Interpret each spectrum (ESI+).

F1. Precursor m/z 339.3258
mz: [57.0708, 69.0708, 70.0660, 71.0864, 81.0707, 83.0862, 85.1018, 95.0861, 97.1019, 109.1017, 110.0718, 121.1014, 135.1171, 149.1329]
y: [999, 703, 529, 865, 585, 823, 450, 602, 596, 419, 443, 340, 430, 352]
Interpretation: Fragments with one fitting formula: 135.1171 C10H15+, 121.1014 C9H13+, 110.0718 C5H8N3+, 109.1017 C8H13+, 97.1019 C7H13+, 95.0861 C7H11+, 85.1018 C6H13+, 83.0862 C6H11+. RT = 914 s

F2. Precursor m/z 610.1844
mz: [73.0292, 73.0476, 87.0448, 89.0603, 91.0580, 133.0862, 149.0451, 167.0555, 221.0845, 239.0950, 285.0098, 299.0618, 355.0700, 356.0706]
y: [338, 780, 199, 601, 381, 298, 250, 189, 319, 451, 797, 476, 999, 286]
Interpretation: Fragments with one fitting formula: 149.0451 C5H9O5+, 133.0862 C6H13O3+, 89.0603 C4H9O2+. RT = 918 s

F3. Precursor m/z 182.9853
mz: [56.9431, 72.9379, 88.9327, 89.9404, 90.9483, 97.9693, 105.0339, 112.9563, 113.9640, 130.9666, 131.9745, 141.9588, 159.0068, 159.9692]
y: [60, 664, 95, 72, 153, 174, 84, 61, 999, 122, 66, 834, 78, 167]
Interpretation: Reads as inorganic or metal-containing ion. RT = 925 s

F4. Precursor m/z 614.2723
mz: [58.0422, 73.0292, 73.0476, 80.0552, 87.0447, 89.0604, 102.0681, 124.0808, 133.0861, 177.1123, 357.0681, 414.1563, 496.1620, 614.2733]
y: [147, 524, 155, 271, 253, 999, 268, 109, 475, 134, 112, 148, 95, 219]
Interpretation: Fragments with one fitting formula: 133.0861 C6H13O3+, 89.0604 C4H9O2+, 87.0447 C4H7O2+. RT = 915 s

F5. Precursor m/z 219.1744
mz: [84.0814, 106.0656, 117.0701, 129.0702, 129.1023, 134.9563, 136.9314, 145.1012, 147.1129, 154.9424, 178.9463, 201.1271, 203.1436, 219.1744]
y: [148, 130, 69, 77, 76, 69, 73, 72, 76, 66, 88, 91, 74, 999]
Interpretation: Fragments with one fitting formula: 145.1012 C11H13+, 117.0701 C9H9+. RT = 932 s

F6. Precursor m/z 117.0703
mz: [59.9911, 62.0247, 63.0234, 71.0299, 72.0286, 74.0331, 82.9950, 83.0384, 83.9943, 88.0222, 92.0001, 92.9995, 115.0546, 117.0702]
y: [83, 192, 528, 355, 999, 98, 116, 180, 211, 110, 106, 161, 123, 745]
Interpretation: Fragments with one fitting formula: 115.0546 C9H7+, 63.0234 C5H3+. RT = 917 s

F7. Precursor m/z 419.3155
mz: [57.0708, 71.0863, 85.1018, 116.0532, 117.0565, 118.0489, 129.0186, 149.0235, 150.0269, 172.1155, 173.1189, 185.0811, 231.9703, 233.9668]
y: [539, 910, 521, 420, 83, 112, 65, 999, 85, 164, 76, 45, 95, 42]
annotation: ["C4H9+", "C5H11+", "C6H13+", null, null, null, "C5H5O4+", "C8H5O3+", null, null, null, "C9H13O4+", null, null]
Interpretation: Ion C26H43O4+, likely [M+H]+ of C26H42O4; structure open. Likely class: Benzene and substituted derivatives. RT = 930 s.
Possible structures for C26H42O4 [M+H]+ (probability): Diisononyl phthalate, CC(C)CCCCCCOC(=O)c1ccccc1C(=O)OCCCCCCC(C)C 0.30; Bis(3,5,5-trimethylhexyl) phthalate, CC(CCOC(=O)c1ccccc1C(=O)OCCC(C)CC(C)(C)C)CC(C)(C)C 0.05; bis(2,4-dimethylheptyl) benzene-1,2-dicarboxylate, CCCC(C)CC(C)COC(=O)c1ccccc1C(=O)OCC(C)CC(C)CCC 0.03; other 0.62

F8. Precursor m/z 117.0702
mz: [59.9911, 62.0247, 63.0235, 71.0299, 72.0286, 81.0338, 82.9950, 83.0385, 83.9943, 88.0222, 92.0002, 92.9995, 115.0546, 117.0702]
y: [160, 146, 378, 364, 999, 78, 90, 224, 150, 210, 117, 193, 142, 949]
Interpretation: Composition C9H9+; not identified further. May be an in-source fragment. Some main peaks are unassigned, so the spectrum may be mixed. RT = 928 s

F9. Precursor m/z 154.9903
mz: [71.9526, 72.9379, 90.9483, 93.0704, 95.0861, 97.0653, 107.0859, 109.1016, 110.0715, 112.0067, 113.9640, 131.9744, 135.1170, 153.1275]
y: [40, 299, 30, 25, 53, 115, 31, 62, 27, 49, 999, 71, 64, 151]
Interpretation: Probably not a sample metabolite as such: iron adduct ion, FeC4H7N2O+. RT = 917 s

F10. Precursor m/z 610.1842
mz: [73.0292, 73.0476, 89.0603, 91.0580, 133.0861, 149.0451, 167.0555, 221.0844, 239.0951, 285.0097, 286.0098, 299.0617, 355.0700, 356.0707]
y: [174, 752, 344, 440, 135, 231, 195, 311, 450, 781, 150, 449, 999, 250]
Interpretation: Fragments with one fitting formula: 149.0451 C5H9O5+, 133.0861 C6H13O3+, 89.0603 C4H9O2+. RT = 928 s

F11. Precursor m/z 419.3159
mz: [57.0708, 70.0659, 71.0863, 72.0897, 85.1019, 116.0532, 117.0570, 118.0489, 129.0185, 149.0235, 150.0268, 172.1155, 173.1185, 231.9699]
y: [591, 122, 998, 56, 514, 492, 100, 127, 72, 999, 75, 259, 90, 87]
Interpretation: Fragments with one fitting formula: 129.0185 C5H5O4+, 85.1019 C6H13+. RT = 918 s

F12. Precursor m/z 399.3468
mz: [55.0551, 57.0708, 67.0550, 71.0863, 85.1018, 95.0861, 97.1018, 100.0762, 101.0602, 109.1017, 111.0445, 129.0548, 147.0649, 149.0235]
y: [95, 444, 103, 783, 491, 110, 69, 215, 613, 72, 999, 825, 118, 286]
annotation: ["C4H7+", "C4H9+", "C5H7+", "C5H11+", "C6H13+", "C7H11+", "C7H13+", null, "C5H9O2+", "C8H13+", "C6H7O2+", "C6H9O3+", "C6H11O4+", null]
Interpretation: Ion C24H47O4+, likely [M+H]+ of C24H46O4; structure open. RT = 932 s.
Possible structures for C24H46O4 [M+H]+ (probability): bis(7-methyloctyl) hexanedioate, CC(C)CCCCCCOC(=O)CCCCC(=O)OCCCCCCC(C)C 0.16; dinonyl hexanedioate, CCCCCCCCCOC(=O)CCCCC(=O)OCCCCCCCCC 0.03; other 0.81

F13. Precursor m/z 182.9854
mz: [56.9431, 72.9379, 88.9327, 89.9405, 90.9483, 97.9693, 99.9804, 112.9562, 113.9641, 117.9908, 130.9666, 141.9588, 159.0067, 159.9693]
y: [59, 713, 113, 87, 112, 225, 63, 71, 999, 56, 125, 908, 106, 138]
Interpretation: Reads as inorganic or metal-containing ion. RT = 914 s

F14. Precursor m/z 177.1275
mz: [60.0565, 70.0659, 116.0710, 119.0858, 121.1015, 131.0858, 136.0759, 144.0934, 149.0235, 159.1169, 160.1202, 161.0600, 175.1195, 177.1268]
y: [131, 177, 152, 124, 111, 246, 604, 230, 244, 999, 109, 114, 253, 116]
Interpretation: Mass differences fit H2O to 159.1169, C2H6O to 131.0858. Fragments with one fitting formula: 159.1169 C12H15+, 131.0858 C10H11+, 121.1015 C9H13+, 119.0858 C9H11+. RT = 933 s

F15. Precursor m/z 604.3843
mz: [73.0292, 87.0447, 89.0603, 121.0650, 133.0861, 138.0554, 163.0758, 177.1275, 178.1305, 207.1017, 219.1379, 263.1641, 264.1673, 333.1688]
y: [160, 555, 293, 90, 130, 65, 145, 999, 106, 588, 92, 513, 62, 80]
annotation: ["C3H5O2+", "C4H7O2+", null, "C8H9O+", null, null, "C10H11O2+", "C12H17O+", null, "C12H15O3+", "C14H19O2+", "C16H23O3+", null, null]
Interpretation: [M+NH4]+ of C34H50O8; best candidate, uncertain: Cc1cc(CCC(=O)OCCOCCOCCOC(=O)CCc2cc(C)c(O)c(C(C)(C)C)c2)cc(C(C)(C)C)c1O. Likely class: Benzene and substituted derivatives. RT = 931 s.
Possible structures for C34H50O8 [M+NH4]+ (probability): Cc1cc(CCC(=O)OCCOCCOCCOC(=O)CCc2cc(C)c(O)c(C(C)(C)C)c2)cc(C(C)(C)C)c1O 0.57; other 0.43

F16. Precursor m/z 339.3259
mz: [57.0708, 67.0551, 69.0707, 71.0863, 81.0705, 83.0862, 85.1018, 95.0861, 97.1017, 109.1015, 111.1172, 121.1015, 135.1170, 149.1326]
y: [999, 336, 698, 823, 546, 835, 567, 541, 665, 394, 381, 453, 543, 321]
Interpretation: Fragments with one fitting formula: 135.1170 C10H15+, 121.1015 C9H13+, 111.1172 C8H15+, 109.1015 C8H13+, 97.1017 C7H13+, 95.0861 C7H11+, 85.1018 C6H13+, 83.0862 C6H11+, 81.0705 C6H9+. RT = 925 s

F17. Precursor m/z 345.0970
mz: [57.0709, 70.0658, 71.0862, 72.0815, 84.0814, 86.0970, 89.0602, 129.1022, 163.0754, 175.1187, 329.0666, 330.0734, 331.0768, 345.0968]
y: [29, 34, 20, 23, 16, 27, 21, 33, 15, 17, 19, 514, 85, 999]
annotation: ["C4H9+", null, null, null, null, null, "C4H9O2+", null, null, null, null, "C17H14O7+•", null, "precursor"]
Interpretation: [M+H]+ of C18H16O7; a weak lead is Pachypodol, COc1cc(O)c2c(=O)c(OC)c(-c3ccc(O)c(OC)c3)oc2c1 or something close to it. Likely class: Flavonoids. RT = 925 s

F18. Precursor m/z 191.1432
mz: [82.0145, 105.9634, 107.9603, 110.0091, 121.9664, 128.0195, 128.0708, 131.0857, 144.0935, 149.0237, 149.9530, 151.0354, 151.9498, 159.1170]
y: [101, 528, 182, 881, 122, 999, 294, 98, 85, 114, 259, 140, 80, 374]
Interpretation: Tentative composition C13H19O+. The call may need more than this one scan. Some main peaks are unassigned, so the spectrum may be mixed. RT = 915 s

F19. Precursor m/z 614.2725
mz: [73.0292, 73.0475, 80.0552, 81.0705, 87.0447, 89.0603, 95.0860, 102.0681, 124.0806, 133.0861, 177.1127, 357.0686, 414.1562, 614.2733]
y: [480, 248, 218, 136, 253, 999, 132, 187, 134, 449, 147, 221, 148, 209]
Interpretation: Fragments with one fitting formula: 133.0861 C6H13O3+, 95.0860 C7H11+, 89.0603 C4H9O2+, 87.0447 C4H7O2+, 81.0705 C6H9+. RT = 927 s

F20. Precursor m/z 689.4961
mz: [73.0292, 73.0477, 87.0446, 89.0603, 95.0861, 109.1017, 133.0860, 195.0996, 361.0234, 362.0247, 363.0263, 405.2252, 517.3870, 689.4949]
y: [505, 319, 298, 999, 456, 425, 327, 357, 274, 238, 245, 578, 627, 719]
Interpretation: Fragments with one fitting formula: 133.0860 C6H13O3+, 109.1017 C8H13+, 95.0861 C7H11+, 89.0603 C4H9O2+, 87.0446 C4H7O2+. RT = 929 s

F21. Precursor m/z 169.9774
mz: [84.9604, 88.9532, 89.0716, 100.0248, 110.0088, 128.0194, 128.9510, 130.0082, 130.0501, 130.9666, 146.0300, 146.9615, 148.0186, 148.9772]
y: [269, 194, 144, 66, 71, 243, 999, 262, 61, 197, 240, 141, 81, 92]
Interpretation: Reads as inorganic or metal-containing ion. RT = 924 s

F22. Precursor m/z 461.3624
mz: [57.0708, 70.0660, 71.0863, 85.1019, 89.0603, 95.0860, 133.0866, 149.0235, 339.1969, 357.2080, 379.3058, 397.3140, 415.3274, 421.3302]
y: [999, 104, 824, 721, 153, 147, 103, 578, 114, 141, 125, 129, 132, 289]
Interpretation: Fragments with one fitting formula: 149.0235 C8H5O3+, 133.0866 C6H13O3+, 95.0860 C7H11+, 89.0603 C4H9O2+, 85.1019 C6H13+. RT = 928 s

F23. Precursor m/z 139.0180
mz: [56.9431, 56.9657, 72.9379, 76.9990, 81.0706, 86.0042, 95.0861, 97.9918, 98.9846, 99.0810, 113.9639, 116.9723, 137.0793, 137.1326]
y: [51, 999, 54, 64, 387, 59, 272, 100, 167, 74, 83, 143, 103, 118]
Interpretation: No annotation. RT = 926 s

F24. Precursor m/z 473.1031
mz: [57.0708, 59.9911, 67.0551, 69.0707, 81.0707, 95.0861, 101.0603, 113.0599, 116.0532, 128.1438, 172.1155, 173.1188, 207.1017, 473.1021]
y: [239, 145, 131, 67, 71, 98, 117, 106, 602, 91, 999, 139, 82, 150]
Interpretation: Fragments with one fitting formula: 128.1438 C8H18N+, 113.0599 C6H9O2+, 101.0603 C5H9O2+, 95.0861 C7H11+. RT = 928 s

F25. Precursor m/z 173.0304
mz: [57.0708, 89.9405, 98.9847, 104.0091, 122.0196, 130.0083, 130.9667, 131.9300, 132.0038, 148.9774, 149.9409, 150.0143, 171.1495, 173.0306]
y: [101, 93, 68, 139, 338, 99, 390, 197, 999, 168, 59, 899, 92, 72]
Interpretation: Unknown. RT = 919 s

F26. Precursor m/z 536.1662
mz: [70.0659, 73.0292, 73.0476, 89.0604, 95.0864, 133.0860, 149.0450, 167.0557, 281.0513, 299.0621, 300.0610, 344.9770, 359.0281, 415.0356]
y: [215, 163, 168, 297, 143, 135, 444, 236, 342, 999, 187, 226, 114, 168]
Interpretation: Fragments with one fitting formula: 149.0450 C5H9O5+, 133.0860 C6H13O3+, 89.0604 C4H9O2+. RT = 922 s

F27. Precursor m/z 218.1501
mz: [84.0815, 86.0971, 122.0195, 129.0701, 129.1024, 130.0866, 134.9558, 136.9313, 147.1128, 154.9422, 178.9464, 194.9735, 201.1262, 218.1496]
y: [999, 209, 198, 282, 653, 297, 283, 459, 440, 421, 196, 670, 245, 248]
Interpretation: Composition C9H20N3O3+; not identified further. RT = 915 s

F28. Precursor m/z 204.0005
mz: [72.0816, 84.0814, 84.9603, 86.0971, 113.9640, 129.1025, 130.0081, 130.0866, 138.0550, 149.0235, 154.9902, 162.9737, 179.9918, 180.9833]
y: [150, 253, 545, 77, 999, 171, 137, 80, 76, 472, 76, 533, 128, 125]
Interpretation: Not annotated. RT = 918 s

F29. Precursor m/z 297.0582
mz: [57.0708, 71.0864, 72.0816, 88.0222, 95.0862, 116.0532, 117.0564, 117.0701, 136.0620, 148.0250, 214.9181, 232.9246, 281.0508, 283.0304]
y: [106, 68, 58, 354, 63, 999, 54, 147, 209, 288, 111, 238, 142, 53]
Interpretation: Fragments with one fitting formula: 136.0620 C5H6N5+, 117.0701 C9H9+, 95.0862 C7H11+. RT = 933 s

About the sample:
Organism: Streptomyces nojiriensis
MS platform: Q Exactive HF
Material: culture extract
Strain: JCM 3382
Genome: CP071139
Genotype: wild type
Dataset: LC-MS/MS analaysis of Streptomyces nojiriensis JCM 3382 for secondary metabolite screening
